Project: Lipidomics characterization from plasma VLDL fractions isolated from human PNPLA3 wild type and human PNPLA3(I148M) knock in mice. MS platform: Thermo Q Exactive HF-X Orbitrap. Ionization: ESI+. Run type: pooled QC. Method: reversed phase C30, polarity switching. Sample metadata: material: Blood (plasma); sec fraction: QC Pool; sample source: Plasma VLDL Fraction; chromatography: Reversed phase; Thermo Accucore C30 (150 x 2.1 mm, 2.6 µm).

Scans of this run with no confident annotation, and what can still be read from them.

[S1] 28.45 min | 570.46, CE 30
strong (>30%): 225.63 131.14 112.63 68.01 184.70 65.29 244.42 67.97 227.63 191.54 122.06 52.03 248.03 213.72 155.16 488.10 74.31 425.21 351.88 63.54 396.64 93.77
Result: Composition C29H64NO9+; not identified further. A better scan would help confirm this.

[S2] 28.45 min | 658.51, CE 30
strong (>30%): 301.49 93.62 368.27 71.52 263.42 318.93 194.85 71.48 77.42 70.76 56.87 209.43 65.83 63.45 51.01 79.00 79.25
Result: Composition C33H72NO11+; not identified further. A better scan would help confirm this.

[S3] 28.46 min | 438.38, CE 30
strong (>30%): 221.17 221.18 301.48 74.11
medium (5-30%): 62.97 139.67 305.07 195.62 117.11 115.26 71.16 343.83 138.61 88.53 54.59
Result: Composition C23H52NO6+; not identified further. A better scan would help confirm this.

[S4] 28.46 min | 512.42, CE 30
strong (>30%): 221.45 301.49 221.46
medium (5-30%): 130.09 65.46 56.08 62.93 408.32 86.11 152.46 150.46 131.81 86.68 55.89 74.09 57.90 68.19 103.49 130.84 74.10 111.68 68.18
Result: Composition C26H58NO8+; not identified further. A better scan would help confirm this.

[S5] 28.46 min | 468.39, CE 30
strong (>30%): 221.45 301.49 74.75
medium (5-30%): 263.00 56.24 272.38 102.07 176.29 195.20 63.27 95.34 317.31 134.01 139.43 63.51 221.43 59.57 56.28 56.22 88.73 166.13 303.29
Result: Tentative composition C24H54NO7+. A better scan would help confirm this.

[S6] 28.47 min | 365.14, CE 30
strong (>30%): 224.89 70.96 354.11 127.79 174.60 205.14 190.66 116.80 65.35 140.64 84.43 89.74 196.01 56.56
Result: Composition C20H22NaO5+; not identified further. This ion alone may not settle the call.

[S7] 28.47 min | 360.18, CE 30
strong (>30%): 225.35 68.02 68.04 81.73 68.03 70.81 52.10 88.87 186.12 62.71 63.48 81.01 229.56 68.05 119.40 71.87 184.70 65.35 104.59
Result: Composition C20H26NO5+; not identified further. This ion alone may not settle the call.

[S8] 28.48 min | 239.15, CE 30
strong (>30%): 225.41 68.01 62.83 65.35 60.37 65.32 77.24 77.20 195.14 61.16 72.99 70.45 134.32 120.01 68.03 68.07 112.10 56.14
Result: Composition C10H23O6+; not identified further. A better scan would help confirm this. The spectrum may be mixed.

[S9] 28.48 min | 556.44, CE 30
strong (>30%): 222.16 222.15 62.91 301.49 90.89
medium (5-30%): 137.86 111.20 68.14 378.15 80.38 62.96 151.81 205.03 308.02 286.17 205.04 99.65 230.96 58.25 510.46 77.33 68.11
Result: Composition C28H62NO9+; not identified further. A better scan would help confirm this.

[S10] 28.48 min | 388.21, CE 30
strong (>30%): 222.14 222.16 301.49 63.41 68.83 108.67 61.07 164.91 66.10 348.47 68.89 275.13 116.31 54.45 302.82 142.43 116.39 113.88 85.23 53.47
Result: Tentative composition C22H30NO5+. A better scan would help confirm this.

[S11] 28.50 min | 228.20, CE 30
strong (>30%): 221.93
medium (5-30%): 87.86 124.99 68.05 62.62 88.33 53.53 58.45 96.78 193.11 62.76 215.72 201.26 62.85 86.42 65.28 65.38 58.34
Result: Composition C13H26NO2+; not identified further. A better scan would help confirm this. The spectrum may be mixed.

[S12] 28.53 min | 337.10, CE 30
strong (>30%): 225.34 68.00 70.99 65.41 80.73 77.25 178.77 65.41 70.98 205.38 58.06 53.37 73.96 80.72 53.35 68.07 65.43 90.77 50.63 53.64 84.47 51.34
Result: Tentative composition C18H18NaO5+. This ion alone may not settle the call.

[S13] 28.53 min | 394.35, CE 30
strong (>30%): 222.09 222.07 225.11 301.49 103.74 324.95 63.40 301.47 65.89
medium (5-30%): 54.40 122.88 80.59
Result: Composition C21H48NO5+; not identified further. A better scan would help confirm this.

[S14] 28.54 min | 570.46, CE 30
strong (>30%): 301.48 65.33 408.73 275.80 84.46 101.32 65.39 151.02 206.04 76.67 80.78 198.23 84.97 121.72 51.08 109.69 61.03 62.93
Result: Composition C29H64NO9+; not identified further. A better scan would help confirm this.

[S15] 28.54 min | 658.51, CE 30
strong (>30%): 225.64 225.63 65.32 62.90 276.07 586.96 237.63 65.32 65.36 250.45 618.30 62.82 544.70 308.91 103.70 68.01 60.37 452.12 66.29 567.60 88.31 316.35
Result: Composition C33H72NO11+; not identified further. A better scan would help confirm this.

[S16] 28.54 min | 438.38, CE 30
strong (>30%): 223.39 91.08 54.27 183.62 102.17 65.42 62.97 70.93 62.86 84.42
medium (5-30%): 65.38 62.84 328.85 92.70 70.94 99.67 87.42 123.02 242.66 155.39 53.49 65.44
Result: Composition C23H52NO6+; not identified further. A better scan would help confirm this.

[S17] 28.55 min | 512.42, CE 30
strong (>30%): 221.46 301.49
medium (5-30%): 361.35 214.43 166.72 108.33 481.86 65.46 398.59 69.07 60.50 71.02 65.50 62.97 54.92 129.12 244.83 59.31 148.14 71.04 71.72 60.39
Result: Composition C26H58NO8+; not identified further. A better scan would help confirm this.

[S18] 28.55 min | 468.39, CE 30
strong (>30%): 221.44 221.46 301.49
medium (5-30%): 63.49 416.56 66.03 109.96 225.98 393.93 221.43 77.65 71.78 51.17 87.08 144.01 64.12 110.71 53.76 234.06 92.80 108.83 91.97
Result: Tentative composition C24H54NO7+. A better scan would help confirm this.

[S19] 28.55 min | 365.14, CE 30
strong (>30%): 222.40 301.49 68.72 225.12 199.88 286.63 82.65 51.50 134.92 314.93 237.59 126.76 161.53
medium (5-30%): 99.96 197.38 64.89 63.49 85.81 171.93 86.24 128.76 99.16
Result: Composition C20H22NaO5+; not identified further. This ion alone may not settle the call.

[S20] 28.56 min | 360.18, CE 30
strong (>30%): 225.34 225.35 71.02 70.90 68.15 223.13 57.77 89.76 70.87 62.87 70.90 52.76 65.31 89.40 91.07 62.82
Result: Composition C20H26NO5+; not identified further. This ion alone may not settle the call.

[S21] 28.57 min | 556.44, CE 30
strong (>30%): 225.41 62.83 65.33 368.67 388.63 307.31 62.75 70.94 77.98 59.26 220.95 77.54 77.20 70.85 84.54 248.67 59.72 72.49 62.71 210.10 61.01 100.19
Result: Composition C28H62NO9+; not identified further. A better scan would help confirm this.

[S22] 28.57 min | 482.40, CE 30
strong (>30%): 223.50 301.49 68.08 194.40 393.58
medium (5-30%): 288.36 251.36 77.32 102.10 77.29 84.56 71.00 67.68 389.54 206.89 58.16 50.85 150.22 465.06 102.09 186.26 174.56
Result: Composition C25H56NO7+; not identified further. A better scan would help confirm this.
